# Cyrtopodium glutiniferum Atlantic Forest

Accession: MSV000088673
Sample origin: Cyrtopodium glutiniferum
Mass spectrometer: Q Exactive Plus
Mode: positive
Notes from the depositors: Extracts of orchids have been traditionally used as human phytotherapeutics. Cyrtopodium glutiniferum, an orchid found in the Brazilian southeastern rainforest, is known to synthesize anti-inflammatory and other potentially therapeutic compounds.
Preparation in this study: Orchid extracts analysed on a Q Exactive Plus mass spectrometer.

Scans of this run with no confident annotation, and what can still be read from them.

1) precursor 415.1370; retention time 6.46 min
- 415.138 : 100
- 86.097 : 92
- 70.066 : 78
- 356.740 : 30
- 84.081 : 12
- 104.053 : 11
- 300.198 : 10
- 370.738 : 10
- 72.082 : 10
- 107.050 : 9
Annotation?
Small ions: 107.050 C7H7O+, 86.097 C5H12N+, 84.081 C5H10N+, 72.082 C4H10N+, 70.066 C4H8N+. No confident formula. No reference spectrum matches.

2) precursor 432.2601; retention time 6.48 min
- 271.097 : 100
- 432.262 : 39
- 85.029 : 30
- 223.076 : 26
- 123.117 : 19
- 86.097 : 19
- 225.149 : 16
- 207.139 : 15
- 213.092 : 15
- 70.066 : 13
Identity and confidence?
Small ions: 123.117 C9H15+, 86.097 C5H12N+, 85.029 C4H5O2+, 70.066 C4H8N+. No confident formula. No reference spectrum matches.

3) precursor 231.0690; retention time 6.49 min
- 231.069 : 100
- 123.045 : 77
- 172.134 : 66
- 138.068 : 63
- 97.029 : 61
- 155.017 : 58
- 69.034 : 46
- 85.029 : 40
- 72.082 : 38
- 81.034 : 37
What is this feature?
Small ions: 123.045 C7H7O2+, 97.029 C5H5O2+, 85.029 C4H5O2+, 81.034 C5H5O+. No confident formula. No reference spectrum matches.

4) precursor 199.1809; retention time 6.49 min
- 74.097 : 100 <C4H12N+>
- 199.181 : 46 <precursor>
- 86.097 : 44 <C5H12N+>
- 100.076 : 31 <C5H10NO+>
- 163.087 : 18
- 172.097 : 16
- 69.071 : 15 <C5H9+>
- 93.071 : 14 <C7H9+>
- 181.084 : 13
- 121.076 : 11
Which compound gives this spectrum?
C11H23N2O+; most likely C11H22N2O as [M+H]+. No structure assigned. Estimated probability 0.90.
Structure candidates for C11H22N2O [M+H]+, most likely first: 3-cyclohexyl-1,1-diethylurea, CCN(CC)C(=O)NC1CCCCC1 0.15; 3-(cyclopentylmethyl)-1,1-diethylurea, CCN(CC)C(=O)NCC1CCCC1 0.05; none of these 0.80

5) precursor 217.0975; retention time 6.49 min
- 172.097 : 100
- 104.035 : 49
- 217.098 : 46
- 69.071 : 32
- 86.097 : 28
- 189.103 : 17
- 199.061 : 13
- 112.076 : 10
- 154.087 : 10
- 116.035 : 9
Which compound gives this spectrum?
C12H13N2O2+; most likely C12H12N2O2 as [M+H]+. No structure assigned.

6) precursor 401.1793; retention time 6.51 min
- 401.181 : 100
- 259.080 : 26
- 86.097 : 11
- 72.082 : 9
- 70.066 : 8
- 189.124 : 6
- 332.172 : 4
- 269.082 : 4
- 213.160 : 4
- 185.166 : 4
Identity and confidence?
Small ions: 86.097 C5H12N+, 72.082 C4H10N+, 70.066 C4H8N+. No confident formula. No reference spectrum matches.

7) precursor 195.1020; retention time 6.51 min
- 107.050 : 100 <C7H7O+>
- 195.102 : 69 <precursor>
- 163.076 : 50 <C10H11O2+>
- 167.071 : 47 <C9H11O3+>
- 135.081 : 33 <C9H11O+>
- 105.071 : 11 <C8H9+>
- 108.053 : 10
- 154.063 : 10
- 164.079 : 9
- 152.107 : 8
What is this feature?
C11H15O3+; most likely C11H14O3 as [M+H]+. No structure assigned. Estimated probability 0.74.
Structure candidates for C11H14O3 [M+H]+, most likely first: 2,6-Dimethoxy-4-(1-propenyl)phenol, CC=Cc1cc(OC)c(O)c(OC)c1 0.18; none of these 0.82

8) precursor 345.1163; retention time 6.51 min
- 345.116 : 100 <precursor>
- 107.050 : 20 <C7H7O+>
- 72.082 : 14
- 301.126 : 6
- 214.119 : 5
- 246.145 : 2
- 86.097 : 1
- 212.093 : 1
- 166.087 : 1
- 110.072 : 1
Annotation?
C13H22NaO9+; most likely C13H22O9 as [M+Na]+. No structure assigned. Another ion of the same compound would help confirm this. Estimated probability 0.76.

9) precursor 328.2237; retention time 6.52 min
- 70.066 : 100 <C4H8N+>
- 98.985 : 80
- 215.140 : 76 <C10H19N2O3+>
- 328.224 : 47 <precursor>
- 86.097 : 23 <C5H12N+>
- 174.993 : 11
- 216.143 : 9
- 211.146 : 9 <C11H19N2O2+>
- 252.998 : 6
- 176.990 : 5
Identity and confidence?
[M+H]+ of C16H29N3O4; a weak lead is CCC(C)C(NC(=O)C1CCCN1C(=O)C(N)C(C)C)C(=O)O or something close to it. Estimated probability 0.52.
Structure candidates for C16H29N3O4 [M+H]+, most likely first: Ile-Pro-Val, CCC(C)C(N)C(=O)N1CCCC1C(=O)NC(C(=O)O)C(C)C 0.28; Leu-Pro-Val, CC(C)CC(N)C(=O)N1CCCC1C(=O)NC(C(=O)O)C(C)C 0.10; CCC(C)C(NC(=O)C1CCCN1C(=O)C(N)C(C)C)C(=O)O 0.03; none of these 0.59

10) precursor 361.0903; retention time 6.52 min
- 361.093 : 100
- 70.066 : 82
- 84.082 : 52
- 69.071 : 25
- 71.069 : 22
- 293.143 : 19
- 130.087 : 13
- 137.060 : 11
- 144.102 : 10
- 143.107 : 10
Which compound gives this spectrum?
Small ions: 144.102 C7H14NO2+, 143.107 C8H15O2+, 130.087 C6H12NO2+, 84.082 C5H10N+, 70.066 C4H8N+. No confident formula. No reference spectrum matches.

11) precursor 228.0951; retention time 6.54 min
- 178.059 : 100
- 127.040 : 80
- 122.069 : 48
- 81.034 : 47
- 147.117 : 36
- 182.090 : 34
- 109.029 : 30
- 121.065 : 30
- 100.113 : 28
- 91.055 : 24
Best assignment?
Precursor loses CH2O2 to 182.090. No confident formula. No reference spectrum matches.

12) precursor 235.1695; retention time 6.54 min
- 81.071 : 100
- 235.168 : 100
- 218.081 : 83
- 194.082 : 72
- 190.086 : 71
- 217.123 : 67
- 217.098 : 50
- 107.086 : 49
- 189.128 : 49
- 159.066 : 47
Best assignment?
Precursor loses C2H6O to 189.128. Small ions: 107.086 C8H11+, 81.071 C6H9+. No confident formula. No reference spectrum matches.

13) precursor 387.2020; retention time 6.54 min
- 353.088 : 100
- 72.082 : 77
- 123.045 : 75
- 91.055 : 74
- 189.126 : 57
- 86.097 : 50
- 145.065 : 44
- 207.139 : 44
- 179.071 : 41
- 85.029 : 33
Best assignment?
Precursor loses C6H12O6 to 207.139. Small ions: 145.065 C10H9O+, 123.045 C7H7O2+, 91.055 C7H7+, 86.097 C5H12N+, 85.029 C4H5O2+, 72.082 C4H10N+. No confident formula. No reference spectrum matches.

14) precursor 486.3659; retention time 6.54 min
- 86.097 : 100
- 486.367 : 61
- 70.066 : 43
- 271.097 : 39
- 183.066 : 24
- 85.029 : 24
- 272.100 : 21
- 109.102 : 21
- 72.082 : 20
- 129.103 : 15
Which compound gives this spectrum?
Small ions: 129.103 C6H13N2O+, 109.102 C8H13+, 86.097 C5H12N+, 85.029 C4H5O2+, 72.082 C4H10N+, 70.066 C4H8N+. No confident formula. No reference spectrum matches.

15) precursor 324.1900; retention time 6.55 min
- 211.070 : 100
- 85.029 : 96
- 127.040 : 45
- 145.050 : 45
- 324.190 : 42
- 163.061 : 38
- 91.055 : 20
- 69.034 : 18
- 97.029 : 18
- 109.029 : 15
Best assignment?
Small ions: 127.040 C6H7O3+, 109.029 C6H5O2+, 97.029 C5H5O2+, 85.029 C4H5O2+. No confident formula. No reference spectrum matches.

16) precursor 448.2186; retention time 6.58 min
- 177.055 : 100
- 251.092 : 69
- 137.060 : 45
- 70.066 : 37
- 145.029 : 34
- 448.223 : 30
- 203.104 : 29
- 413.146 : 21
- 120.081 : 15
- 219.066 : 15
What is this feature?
Small ions: 120.081 C8H10N+, 70.066 C4H8N+. No confident formula. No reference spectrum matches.

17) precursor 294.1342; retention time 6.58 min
- 276.124 : 100 <C15H18NO4+>
- 294.134 : 70 <precursor>
- 277.127 : 23
- 216.103 : 23 <C13H14NO2+>
- 217.110 : 18 <C13H15NO2+•>
- 150.078 : 15 <C5H12NO4+>
- 189.115 : 13 <C12H15NO+•>
- 88.040 : 7 <C3H6NO2+>
- 188.108 : 6 <C12H14NO+>
- 258.113 : 5 <C15H16NO3+>
What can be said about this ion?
C15H20NO5+; most likely C15H19NO5 as [M+H]+. No structure assigned. Estimated probability 0.73.

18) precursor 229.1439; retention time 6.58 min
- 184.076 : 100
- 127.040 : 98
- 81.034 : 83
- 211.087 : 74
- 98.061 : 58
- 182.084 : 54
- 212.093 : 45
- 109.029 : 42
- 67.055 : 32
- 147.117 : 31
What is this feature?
Small ions: 127.040 C6H7O3+, 81.034 C5H5O+. No confident formula. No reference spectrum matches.

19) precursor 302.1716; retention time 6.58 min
- 70.066 : 100 <C4H8N+>
- 86.097 : 19 <C5H12N+>
- 143.118 : 14 <C7H15N2O+>
- 189.124 : 14 <C8H17N2O3+>
- 72.082 : 8 <C4H10N+>
- 171.113 : 7 <C8H15N2O2+>
- 132.103 : 7 <C6H14NO2+>
- 84.082 : 6 <C5H10N+>
- 188.071 : 6 <C11H10NO2+>
- 205.098 : 6 <C11H13N2O2+>
Best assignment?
C13H24N3O5+; most likely C13H23N3O5 as [M+H]+. No structure assigned. Estimated probability 0.78.

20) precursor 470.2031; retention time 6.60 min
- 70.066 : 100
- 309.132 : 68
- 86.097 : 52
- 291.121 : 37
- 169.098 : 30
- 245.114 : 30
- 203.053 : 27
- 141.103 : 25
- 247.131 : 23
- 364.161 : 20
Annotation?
Ion formula probably C22H32NO10+. Another ion of the same compound would help confirm this.

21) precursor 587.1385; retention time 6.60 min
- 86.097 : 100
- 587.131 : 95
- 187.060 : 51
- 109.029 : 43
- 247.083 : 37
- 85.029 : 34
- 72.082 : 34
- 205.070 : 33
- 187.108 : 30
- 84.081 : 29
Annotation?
Small ions: 109.029 C6H5O2+, 86.097 C5H12N+, 85.029 C4H5O2+, 84.081 C5H10N+, 72.082 C4H10N+. No confident formula. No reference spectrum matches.

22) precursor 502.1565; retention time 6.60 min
- 86.097 : 100 <C5H12N+>
- 72.082 : 53 <C4H10N+>
- 484.147 : 35 <C21H26NO12+>
- 178.050 : 24 <C9H8NO3+>
- 137.060 : 22 <C8H9O2+>
- 196.145 : 22
- 466.139 : 22
- 84.045 : 21 <C4H6NO+>
- 134.060 : 20 <C8H8NO+>
- 85.029 : 20 <C4H5O2+>
What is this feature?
C21H28NO13+; most likely C21H27NO13 as [M+H]+. No structure assigned. Estimated probability 0.82.

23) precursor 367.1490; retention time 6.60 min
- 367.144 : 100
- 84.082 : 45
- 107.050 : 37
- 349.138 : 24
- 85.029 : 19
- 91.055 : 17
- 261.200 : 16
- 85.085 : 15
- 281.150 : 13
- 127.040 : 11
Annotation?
Precursor loses C3H2O3 to 281.150. Small ions: 127.040 C6H7O3+, 107.050 C7H7O+, 91.055 C7H7+, 85.029 C4H5O2+, 84.082 C5H10N+. No confident formula. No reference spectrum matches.

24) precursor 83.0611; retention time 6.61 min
- 83.061 : 100 <precursor>
- 56.050 : 24 <C3H6N+>
- 55.055 : 16
- 67.055 : 2
- 53.003 : 1
- 53.039 : 1
- 55.019 : 1
Identity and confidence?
Ion formula probably C4H7N2+. Estimated probability 0.83.
Structure candidates for C4H6N2 [M+H]+, most likely first: Fomepizole, Cc1cn[nH]c1 0.09; 4-methylimidazole, Cc1cnc[nH]1 0.07; 1-Methylimidazole, Cn1ccnc1 0.05; 2-Methylimidazole, Cc1ncc[nH]1 0.04; none of these 0.75

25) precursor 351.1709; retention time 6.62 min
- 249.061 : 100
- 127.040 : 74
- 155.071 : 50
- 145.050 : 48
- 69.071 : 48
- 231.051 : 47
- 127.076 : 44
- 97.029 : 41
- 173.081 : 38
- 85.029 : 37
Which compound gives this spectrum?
Small ions: 155.071 C8H11O3+, 145.050 C6H9O4+, 127.076 C7H11O2+, 127.040 C6H7O3+, 97.029 C5H5O2+, 85.029 C4H5O2+, 69.071 C5H9+. No confident formula. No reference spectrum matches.

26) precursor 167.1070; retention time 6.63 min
- 150.091 : 100
- 167.107 : 92 <precursor>
- 93.071 : 56 <C7H9+>
- 149.097 : 53 <C10H13O+>
- 126.055 : 53
- 109.065 : 45 <C7H9O+>
- 84.960 : 42
- 87.045 : 39 <C4H7O2+>
- 82.066 : 38
- 121.102 : 36 <C9H13+>
Annotation?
Composition C10H15O2+; not identified further. Estimated probability 1.00.

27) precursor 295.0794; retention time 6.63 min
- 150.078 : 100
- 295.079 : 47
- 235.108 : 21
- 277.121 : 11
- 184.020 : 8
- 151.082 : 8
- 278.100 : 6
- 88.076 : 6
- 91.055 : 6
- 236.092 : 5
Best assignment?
Composition C12H16NaO7+; not identified further. Another ion of the same compound would help confirm this. Much of the strong signal is not assigned to this ion.

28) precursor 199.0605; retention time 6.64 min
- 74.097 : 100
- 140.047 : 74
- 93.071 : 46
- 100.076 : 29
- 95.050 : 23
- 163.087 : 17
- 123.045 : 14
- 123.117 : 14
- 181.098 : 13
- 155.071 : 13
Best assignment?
C9H11O5+; most likely C9H10O5 as [M+H]+. No structure assigned.

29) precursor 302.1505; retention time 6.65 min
- 70.066 : 100 <C4H8N+>
- 302.151 : 44 <precursor>
- 188.071 : 10 <C11H10NO2+>
- 86.097 : 10 <C5H12N+>
- 107.050 : 8 <C7H7O+>
- 285.125 : 8 <C16H17N2O3+>
- 143.118 : 7 <C7H15N2O+>
- 137.060 : 6 <C8H9O2+>
- 102.092 : 6 <C5H12NO+>
- 156.139 : 6
Annotation?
[M+H]+ of C16H19N3O3; a weak lead is prolyltryptophan, O=C(O)C(Cc1c[nH]c2ccccc12)NC(=O)C1CCCN1 or something close to it. Estimated probability 0.52.
Structure candidates for C16H19N3O3 [M+H]+, most likely first: prolyltryptophan, O=C(O)C(Cc1c[nH]c2ccccc12)NC(=O)C1CCCN1 0.29; none of these 0.71

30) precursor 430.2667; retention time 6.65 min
- 86.097 : 100 <C5H12N+>
- 72.082 : 37 <C4H10N+>
- 219.134 : 30 <C9H19N2O4+>
- 185.165 : 27 <C10H21N2O+>
- 213.160 : 24 <C11H21N2O2+>
- 326.245 : 12 <C17H32N3O3+>
- 243.134 : 4
- 143.118 : 4
- 171.113 : 4
- 69.071 : 3
Annotation?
Ion formula probably C19H36N5O6+. The call may need more than this one scan. Estimated probability 0.57.
